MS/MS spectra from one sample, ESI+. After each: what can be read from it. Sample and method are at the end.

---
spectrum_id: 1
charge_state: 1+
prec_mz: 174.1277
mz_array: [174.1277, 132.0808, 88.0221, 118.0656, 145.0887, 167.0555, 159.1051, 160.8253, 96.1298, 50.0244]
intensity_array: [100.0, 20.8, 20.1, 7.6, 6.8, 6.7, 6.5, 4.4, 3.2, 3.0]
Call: [M+H]+ of C12H15N; a weak lead is 2,2,4-Trimethyl-1,2-dihydroquinoline, CC1=CC(C)(C)Nc2ccccc21 or something close to it. Estimated probability 0.70. Retention time: 0.1 min.
Fragment ions: m/z 118.0656 C8H8N+ loss of C4H8; m/z 132.0808 C9H10N+ loss of C3H6; m/z 145.0887 C10H11N+•; m/z 159.1051 C11H13N+•; m/z 174.1277 C12H16N+ precursor
Ranked candidates for C12H15N [M+H]+: 0.41 2,2,4-Trimethyl-1,2-dihydroquinoline, CC1=CC(C)(C)Nc2ccccc21; 0.59 something else

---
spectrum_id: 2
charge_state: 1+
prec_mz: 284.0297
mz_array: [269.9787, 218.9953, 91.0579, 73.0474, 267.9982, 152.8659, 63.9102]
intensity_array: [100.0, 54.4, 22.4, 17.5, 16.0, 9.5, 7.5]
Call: Reads as inorganic or metal-containing ion. This scan alone may not settle the call. Estimated probability 0.78. Retention time: 0.1 min.

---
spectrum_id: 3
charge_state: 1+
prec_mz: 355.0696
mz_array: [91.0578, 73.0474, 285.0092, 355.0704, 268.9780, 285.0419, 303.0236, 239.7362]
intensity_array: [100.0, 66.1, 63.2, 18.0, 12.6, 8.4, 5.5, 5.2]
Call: Reads as siloxane background ion. Estimated probability 0.95. Retention time: 0.1 min.

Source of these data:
Source given for the study: environmental samples
MS platform: Q Exactive
Preparation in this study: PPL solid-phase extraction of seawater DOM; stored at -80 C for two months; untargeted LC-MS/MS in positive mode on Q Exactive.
This injection: setting: shipboard incubation experiment; method: LC-MS/MS positive mode, Q Exactive; material: seawater dissolved organic matter (PPL extract)
Data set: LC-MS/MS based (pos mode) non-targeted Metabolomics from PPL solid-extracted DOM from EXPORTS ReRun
